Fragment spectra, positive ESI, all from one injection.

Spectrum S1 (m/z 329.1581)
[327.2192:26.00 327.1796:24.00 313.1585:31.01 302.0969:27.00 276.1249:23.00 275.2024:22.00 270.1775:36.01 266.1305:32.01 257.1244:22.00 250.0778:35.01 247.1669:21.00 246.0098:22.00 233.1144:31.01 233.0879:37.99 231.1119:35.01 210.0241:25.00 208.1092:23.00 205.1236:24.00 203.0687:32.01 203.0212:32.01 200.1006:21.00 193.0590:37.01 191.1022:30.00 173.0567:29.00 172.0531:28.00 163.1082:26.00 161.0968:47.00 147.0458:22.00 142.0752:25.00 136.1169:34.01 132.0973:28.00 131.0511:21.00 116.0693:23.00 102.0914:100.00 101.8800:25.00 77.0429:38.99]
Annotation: Tentative composition C16H25O7+. This scan alone may not settle the call. Some main peaks are unassigned, so the spectrum may be mixed. Observed at 2.6 min.

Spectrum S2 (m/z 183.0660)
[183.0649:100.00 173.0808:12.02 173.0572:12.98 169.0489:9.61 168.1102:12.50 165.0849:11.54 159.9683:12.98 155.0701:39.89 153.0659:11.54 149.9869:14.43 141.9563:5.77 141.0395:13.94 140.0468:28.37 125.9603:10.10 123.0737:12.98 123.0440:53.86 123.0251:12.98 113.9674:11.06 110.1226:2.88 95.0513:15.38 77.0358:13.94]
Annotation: Tentatively Syringaldehyde, COc1cc(C=O)cc(OC)c1O or a related isomer (C9H10O4, [M+H]+). Observed at 2.6 min.

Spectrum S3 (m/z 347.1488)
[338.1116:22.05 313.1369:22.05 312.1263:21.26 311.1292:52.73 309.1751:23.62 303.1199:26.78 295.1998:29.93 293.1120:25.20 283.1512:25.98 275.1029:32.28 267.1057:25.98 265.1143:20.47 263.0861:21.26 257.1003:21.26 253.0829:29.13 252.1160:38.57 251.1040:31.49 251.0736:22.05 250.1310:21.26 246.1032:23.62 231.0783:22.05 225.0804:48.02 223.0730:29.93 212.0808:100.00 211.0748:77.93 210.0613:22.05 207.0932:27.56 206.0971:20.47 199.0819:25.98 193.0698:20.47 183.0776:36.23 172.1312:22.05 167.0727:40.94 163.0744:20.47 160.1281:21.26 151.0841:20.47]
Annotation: Tentative composition C19H23O6+. This scan alone may not settle the call. Some main peaks are unassigned, so the spectrum may be mixed. Observed at 2.5 min.

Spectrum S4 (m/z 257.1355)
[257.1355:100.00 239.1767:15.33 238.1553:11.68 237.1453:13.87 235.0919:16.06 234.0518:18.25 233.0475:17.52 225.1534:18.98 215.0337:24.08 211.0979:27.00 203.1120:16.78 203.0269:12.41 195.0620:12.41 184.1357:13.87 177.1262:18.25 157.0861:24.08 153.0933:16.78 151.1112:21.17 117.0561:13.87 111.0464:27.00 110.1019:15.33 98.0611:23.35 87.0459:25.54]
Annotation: The ion is C11H22NaO5+. Another ion of the same compound would help confirm this. Observed at 2.7 min.

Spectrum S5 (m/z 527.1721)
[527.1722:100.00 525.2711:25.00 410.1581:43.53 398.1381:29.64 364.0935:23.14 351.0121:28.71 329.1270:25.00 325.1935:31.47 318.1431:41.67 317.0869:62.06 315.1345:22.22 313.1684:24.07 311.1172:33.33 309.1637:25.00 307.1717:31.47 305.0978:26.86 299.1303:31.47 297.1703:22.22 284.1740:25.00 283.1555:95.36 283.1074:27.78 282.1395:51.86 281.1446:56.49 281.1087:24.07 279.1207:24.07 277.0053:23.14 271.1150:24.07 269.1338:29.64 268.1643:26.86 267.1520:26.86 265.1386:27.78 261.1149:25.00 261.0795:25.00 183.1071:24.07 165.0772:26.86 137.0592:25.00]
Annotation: Tentative composition C24H31O13+. This scan alone may not settle the call. Observed at 2.6 min.
Fragment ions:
- m/z 137.0592 C8H9O2+
- m/z 165.0772 C6H13O5+
- m/z 261.0795 C7H17O10+
- m/z 261.1149 C15H17O4+
- m/z 269.1338 C21H17+
- m/z 277.0053 C5H9O13+
- m/z 279.1207 C15H19O5+
- m/z 283.1555 C15H23O5+
- m/z 297.1703 C16H25O5+
- m/z 313.1684 C16H25O6+
- m/z 315.1345 C22H19O2+
- m/z 317.0869 C13H17O9+
- m/z 329.1270 C15H21O8+
- m/z 527.1722 C24H31O13+ precursor

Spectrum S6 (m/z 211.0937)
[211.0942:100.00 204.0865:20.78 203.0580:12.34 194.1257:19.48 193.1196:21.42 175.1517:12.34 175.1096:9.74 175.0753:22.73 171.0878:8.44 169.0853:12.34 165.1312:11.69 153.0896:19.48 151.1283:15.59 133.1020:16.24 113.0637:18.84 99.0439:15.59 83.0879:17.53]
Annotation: Tentative composition C11H15O4+. This scan alone may not settle the call. Observed at 2.7 min.

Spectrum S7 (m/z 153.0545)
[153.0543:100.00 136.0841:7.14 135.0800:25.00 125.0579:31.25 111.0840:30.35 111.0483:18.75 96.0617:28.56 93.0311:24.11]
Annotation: Likely formula C8H8O3 ([M+H]+, ion C8H9O3+). Observed at 2.5 min.

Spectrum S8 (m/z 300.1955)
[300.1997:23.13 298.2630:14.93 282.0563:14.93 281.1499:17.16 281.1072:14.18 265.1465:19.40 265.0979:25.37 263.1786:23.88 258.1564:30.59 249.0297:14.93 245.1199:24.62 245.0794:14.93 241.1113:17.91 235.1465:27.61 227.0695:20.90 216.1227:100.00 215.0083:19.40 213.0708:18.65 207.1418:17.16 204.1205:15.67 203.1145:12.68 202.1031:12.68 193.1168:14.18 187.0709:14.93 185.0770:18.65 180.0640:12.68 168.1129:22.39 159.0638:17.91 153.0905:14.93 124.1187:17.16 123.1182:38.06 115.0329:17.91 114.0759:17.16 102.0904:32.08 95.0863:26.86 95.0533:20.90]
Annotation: Small ions: 123.1182 C9H15+, 95.0863 C7H11+. Observed at 2.5 min.

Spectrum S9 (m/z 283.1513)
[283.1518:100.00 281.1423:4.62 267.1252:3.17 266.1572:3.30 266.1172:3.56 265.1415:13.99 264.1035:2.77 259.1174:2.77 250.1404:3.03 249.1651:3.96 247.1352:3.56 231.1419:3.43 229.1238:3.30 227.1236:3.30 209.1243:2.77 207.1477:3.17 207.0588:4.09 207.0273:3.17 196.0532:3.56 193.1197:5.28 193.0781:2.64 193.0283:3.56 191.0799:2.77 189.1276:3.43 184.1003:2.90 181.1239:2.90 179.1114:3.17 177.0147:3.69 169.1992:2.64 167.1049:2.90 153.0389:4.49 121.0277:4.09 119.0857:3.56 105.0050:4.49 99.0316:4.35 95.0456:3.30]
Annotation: Tentative composition C15H23O5+. This scan alone may not settle the call. Observed at 2.5 min.

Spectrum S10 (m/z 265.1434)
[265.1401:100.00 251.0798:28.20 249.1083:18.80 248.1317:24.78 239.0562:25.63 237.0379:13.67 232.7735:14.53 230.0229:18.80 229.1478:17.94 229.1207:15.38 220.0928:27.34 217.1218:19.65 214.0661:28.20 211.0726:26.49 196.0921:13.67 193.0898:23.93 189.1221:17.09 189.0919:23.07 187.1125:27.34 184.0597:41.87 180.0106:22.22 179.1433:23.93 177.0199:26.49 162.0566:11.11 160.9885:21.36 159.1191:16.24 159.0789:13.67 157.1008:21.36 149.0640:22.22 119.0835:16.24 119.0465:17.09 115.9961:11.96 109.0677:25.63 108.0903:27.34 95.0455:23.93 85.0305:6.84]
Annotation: Precursor loses 2 H2O to 229.1207, C3H2O3 to 179.1433. Observed at 2.5 min.

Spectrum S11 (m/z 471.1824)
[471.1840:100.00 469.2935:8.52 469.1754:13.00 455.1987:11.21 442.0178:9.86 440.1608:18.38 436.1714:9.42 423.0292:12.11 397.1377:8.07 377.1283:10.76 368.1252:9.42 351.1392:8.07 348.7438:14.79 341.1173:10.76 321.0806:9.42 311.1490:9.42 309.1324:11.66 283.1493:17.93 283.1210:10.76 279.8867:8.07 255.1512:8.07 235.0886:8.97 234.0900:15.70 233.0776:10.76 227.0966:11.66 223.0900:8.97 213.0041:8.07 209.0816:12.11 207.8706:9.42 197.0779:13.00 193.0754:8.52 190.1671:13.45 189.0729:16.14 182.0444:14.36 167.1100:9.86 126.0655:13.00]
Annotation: Tentative composition C20H32NaO11+. This spectrum alone may not be enough to confirm it. Observed at 2.5 min.
Fragment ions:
- m/z 189.0729 C6H14NaO5+
- m/z 197.0779 C8H14NaO4+
- m/z 209.0816 C11H13O4+
- m/z 213.0041 C8H5O7+
- m/z 233.0776 C11H14NaO4+
- m/z 283.1210 C14H19O6+
- m/z 283.1493 C13H24NaO5+
- m/z 341.1173 C14H22NaO8+
- m/z 351.1392 C16H24NaO7+
- m/z 471.1840 C20H32NaO11+ precursor
Ranked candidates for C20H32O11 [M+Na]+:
- COc1cc(OC(CO)COC2OC(CO)C(O)C(O)C2O)c(OC)cc1CCCO (0.12)
- COc1cc(CCCO)cc(OC)c1OC(CO)COC1OC(CO)C(O)C(O)C1O (in silico) (0.08)
- none of these (0.80)

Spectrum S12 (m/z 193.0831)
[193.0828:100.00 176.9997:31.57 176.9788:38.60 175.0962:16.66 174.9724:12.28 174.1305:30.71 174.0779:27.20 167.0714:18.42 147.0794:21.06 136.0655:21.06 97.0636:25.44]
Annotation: Tentative composition C9H14NaO3+. This scan alone may not settle the call. Observed at 2.5 min.

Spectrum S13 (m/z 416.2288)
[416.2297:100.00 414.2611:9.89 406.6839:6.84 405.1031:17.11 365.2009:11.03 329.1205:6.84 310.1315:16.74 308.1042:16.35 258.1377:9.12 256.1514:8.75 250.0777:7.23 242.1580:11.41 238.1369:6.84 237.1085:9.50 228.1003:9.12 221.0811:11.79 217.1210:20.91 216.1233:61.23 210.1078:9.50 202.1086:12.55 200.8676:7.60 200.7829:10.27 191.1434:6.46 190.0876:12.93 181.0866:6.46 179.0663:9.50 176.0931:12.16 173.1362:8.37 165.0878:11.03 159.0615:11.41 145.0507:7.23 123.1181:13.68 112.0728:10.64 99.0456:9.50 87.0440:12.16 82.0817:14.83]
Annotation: Likely formula C20H33NO8 ([M+H]+, ion C20H34NO8+). This scan alone may not settle the call. Observed at 2.6 min.
Fragment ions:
- m/z 87.0440 C4H7O2+
- m/z 99.0456 C5H7O2+
- m/z 123.1181 C9H15+
- m/z 145.0507 C6H9O4+
- m/z 176.0931 C7H14NO4+
- m/z 181.0866 C10H13O3+
- m/z 190.0876 C11H12NO2+
- m/z 191.1434 C13H19O+
- m/z 202.1086 C9H16NO4+
- m/z 216.1233 C10H18NO4+
- m/z 217.1210 C14H17O2+
- m/z 221.0811 C12H13O4+
- m/z 228.1003 C14H14NO2+
- m/z 329.1205 C15H21O8+ (C5H13N lost)
- m/z 416.2297 C20H34NO8+ precursor
Ranked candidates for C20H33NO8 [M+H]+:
- COC(=O)CCC(=O)OCCN1C(C)(C)CC(OC(=O)CCC(=O)O)CC1(C)C (in silico) (0.16)
- none of these (0.84)

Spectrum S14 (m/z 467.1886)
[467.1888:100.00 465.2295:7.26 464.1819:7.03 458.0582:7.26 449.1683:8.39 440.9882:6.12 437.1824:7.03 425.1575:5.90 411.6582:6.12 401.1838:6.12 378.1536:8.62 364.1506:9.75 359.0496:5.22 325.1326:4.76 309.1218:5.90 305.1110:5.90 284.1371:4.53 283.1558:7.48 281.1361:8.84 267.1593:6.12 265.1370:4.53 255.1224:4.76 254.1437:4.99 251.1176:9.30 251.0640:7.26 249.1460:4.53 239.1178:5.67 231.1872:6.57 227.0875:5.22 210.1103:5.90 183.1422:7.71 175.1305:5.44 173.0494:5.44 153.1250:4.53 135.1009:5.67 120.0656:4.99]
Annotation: The ion is C21H32NaO10+. Another ion of the same compound would help confirm this. Observed at 2.5 min.

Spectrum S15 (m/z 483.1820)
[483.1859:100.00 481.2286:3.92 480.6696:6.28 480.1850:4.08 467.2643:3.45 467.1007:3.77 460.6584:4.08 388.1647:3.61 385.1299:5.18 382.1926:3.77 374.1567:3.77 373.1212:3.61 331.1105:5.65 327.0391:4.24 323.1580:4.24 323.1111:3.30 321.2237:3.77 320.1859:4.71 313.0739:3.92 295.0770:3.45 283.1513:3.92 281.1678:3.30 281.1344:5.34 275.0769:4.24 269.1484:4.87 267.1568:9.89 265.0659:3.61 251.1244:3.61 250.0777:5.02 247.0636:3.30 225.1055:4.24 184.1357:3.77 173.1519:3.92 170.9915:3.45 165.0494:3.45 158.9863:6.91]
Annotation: Likely formula C21H32O11 ([M+Na]+, ion C21H32NaO11+). Another ion of the same compound would help confirm this. Observed at 2.6 min.
Fragment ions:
- m/z 173.1519 C10H21O2+
- m/z 247.0636 C6H15O10+
- m/z 251.1244 C12H20NaO4+
- m/z 269.1484 C16H22NaO2+
- m/z 281.1344 C13H22NaO5+
- m/z 295.0770 C12H16NaO7+
- m/z 483.1859 C21H32NaO11+ precursor

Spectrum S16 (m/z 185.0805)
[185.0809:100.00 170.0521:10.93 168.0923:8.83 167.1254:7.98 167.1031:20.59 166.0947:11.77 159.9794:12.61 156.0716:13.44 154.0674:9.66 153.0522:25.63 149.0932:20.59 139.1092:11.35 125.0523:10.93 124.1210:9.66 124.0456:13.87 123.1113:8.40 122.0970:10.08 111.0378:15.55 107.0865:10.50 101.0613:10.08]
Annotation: The ion is C9H13O4+. This scan alone may not settle the call. Some main peaks are unassigned, so the spectrum may be mixed. Observed at 2.7 min.

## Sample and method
Instrument: maXis
Study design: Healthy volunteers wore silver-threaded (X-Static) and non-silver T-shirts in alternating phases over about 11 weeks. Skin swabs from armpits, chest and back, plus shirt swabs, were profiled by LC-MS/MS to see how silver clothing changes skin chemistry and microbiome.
Sample: method: reverse phase C18, positive ESI, Maxis Impact II; run type: blank
Study: Lululemon clothes study
MassIVE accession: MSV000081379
